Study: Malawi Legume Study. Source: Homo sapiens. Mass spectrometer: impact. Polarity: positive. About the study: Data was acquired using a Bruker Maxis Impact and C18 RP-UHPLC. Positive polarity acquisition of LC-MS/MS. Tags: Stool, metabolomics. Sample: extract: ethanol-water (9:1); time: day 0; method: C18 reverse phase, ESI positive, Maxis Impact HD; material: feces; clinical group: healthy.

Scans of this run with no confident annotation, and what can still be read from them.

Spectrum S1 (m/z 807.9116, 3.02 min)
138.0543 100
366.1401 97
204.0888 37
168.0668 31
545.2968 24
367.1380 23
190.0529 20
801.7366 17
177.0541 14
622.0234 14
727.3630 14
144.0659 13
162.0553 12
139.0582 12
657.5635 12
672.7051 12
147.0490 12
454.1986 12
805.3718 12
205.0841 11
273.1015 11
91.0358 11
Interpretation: Low-mass fragments fit 168.0668 C8H10NO3+, 144.0659 C6H10NO3+.

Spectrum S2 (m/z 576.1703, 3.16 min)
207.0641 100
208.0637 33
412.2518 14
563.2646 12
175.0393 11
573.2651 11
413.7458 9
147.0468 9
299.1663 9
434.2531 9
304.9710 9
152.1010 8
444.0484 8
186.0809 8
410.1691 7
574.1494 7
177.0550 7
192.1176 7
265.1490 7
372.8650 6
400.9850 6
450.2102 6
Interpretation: Not annotated.

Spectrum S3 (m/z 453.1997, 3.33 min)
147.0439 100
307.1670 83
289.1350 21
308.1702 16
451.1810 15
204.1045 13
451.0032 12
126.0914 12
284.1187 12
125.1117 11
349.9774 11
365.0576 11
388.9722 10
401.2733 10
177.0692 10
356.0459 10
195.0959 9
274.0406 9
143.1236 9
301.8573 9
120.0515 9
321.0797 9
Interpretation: Unassigned.

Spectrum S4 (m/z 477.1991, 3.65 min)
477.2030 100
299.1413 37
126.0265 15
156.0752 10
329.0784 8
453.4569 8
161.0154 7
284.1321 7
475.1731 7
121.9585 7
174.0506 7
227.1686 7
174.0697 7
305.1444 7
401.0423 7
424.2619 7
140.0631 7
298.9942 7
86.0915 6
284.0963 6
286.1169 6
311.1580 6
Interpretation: Tentative composition C25H30N2NaO6+. Another ion of the same compound would help confirm this.

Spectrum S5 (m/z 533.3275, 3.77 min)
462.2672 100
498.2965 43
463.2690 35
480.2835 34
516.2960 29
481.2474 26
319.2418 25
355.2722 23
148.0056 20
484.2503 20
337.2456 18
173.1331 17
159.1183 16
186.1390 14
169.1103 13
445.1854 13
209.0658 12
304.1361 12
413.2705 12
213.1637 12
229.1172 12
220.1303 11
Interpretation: Tentatively Taurocholic acid, CC(CCC(=O)NCCS(=O)(=O)O)C1CCC2C3C(O)CC4CC(O)CCC4(C)C3CC(O)C12C or a related isomer (C26H45NO7S, [M+NH4]+). Likely class: Steroids and steroid derivatives.
Chance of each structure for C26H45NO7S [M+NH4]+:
- CC(CCC(=O)NCCS(=O)(=O)O)C1CCC2C3CC(O)C4CC(O)CCC4(C)C3CC(O)C12C: 15%
- Taurocholic acid, CC(CCC(=O)NCCS(=O)(=O)O)C1CCC2C3C(O)CC4CC(O)CCC4(C)C3CC(O)C12C: 12%
- taurohyocholic acid, CC(CCC(=O)NCCS(=O)(=O)O)C1CCC2C3C(O)C(O)C4CC(O)CCC4(C)C3CCC12C: 5%
- CC1CC(O)CC2CC(O)C3C(CC(O)C4(C)C(C(C)CCC(=O)NCCS(=O)(=O)O)CCC34)C12: 4%
- none of these: 64%
Fragment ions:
- 148.0056 = C4H6NO3S+
- 173.1331 = C13H17+
- 209.0658 = C7H13O7+
- 213.1637 = C16H21+
- 462.2672 = C26H40NO4S+ (H9NO3 lost)

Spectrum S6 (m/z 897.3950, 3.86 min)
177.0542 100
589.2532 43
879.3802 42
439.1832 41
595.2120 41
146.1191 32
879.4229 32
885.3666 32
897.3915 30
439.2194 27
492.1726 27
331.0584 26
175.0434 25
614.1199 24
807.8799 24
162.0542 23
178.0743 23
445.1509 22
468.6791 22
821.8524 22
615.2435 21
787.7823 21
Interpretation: Tentative composition C48H57N4O13+. Another ion of the same compound would help confirm this.
Fragment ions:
- 162.0542 = C7H6N4O+•
- 177.0542 = C10H9O3+
- 178.0743 = C9H10N2O2+•
- 331.0584 = C15H11N2O7+
- 614.1199 = C31H22N2O12+•
- 879.3802 = C48H55N4O12+ (H2O lost)
- 897.3915 = C48H57N4O13+ precursor

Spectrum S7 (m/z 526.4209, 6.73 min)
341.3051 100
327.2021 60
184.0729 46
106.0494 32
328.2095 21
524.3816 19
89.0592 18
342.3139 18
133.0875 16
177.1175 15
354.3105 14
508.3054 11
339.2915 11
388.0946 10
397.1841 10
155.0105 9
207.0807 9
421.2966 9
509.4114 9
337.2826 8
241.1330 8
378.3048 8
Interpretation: Low-mass fragments fit 106.0494 C3H8NO3+, 89.0592 C4H9O2+. Often a marker: 89.0592 (polyethylene glycol unit); isomers are possible.

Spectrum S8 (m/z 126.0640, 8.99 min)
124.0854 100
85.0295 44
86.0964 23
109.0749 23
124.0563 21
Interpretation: No confident match or formula.
